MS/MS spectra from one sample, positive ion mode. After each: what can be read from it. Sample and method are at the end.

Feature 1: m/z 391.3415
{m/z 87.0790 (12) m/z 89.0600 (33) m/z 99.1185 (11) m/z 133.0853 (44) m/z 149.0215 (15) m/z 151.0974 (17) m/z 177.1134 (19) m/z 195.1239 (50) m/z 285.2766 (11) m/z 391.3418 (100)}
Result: Likely formula C22H46O5 ([M+H]+, ion C22H47O5+). It comes off at 7.7 min.

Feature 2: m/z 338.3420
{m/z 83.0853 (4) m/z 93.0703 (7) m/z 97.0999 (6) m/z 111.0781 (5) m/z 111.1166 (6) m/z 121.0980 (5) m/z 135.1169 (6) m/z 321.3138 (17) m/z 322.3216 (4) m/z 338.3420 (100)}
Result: A weak lead: FA 22:1 amide, C22H43NO, [M+H]+. Confidence 0.56. It comes off at 8.8 min.
Peak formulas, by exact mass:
  338.3420 C22H44NO+ precursor
  321.3138 C22H41O+
  135.1169 C10H15+
  111.1166 C8H15+
  93.0703 C7H9+
  83.0853 C6H11+

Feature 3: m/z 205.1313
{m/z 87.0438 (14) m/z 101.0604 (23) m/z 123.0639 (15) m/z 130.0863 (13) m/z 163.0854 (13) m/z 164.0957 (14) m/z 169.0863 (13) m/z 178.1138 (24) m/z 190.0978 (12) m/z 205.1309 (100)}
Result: No formula scored well. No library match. It comes off at 9.1 min.

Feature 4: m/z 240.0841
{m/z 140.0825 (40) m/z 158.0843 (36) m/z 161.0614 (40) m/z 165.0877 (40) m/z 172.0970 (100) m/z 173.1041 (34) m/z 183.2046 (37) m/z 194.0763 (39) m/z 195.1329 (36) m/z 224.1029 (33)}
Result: No formula scored well. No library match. It comes off at 9.2 min.

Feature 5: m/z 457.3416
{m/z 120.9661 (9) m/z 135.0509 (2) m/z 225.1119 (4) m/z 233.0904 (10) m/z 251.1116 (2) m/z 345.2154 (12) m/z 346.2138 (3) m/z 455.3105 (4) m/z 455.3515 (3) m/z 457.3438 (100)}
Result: [M+Na]+ of C24H51O4P; best candidate, uncertain: Tris(2-ethylhexyl)phosphate, CCCCC(CC)COP(=O)(OCC(CC)CCCC)OCC(CC)CCCC. It comes off at 9.3 min.

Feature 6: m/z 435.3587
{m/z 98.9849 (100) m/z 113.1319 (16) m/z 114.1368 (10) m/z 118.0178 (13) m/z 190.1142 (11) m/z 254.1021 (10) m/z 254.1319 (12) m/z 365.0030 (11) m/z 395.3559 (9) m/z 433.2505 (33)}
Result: [M+H]+ of C24H51O4P; best candidate, uncertain: Tris(2-ethylhexyl)phosphate, CCCCC(CC)COP(=O)(OCC(CC)CCCC)OCC(CC)CCCC. Confidence 0.62. It comes off at 9.3 min.
Peak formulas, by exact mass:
  113.1319 C8H17+
  98.9849 H4O4P+
Chance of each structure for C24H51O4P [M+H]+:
  Tris(2-ethylhexyl)phosphate, CCCCC(CC)COP(=O)(OCC(CC)CCCC)OCC(CC)CCCC, p=0.62
  trioctyl phosphate, CCCCCCCCOP(=O)(OCCCCCCCC)OCCCCCCCC, p=0.04
  none of these, p=0.34

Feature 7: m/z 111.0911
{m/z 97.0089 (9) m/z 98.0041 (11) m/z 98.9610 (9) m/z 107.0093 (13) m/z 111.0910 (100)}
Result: Tentative composition C6H11N2+. A better scan would help confirm this. It comes off at 9.7 min.

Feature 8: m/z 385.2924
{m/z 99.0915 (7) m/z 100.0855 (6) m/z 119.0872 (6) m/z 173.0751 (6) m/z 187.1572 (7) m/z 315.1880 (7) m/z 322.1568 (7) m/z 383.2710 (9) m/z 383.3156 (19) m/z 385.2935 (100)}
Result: Low-mass fragments fit 99.0915 C5H11N2+. No formula scored well. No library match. It comes off at 9.8 min.

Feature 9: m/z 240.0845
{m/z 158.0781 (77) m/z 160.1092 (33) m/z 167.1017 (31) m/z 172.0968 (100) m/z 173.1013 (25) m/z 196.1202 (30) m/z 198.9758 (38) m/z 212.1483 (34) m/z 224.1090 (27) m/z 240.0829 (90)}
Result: No formula scored well. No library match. It comes off at 9.8 min.

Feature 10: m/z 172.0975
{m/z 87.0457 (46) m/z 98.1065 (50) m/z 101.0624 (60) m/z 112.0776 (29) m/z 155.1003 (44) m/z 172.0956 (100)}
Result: Tentative composition C8H14NO3+. It comes off at 9.9 min.

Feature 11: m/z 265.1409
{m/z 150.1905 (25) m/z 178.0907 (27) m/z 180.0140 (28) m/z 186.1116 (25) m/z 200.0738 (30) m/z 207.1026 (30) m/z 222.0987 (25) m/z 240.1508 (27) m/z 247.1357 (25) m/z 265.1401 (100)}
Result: No formula scored well. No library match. It comes off at 9.9 min.

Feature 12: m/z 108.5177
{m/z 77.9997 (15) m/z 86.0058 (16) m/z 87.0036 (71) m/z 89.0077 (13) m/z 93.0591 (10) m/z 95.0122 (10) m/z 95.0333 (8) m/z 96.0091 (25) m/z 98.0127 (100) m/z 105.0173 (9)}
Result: No formula scored well. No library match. It comes off at 10.0 min.

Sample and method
Listed for the study as a whole: Homo sapiens, environmental samples
Instrument: maXis
Preparation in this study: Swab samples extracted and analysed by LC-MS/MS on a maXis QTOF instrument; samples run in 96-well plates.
Material: house floor surface
Title: Amazon skin and environmental samples
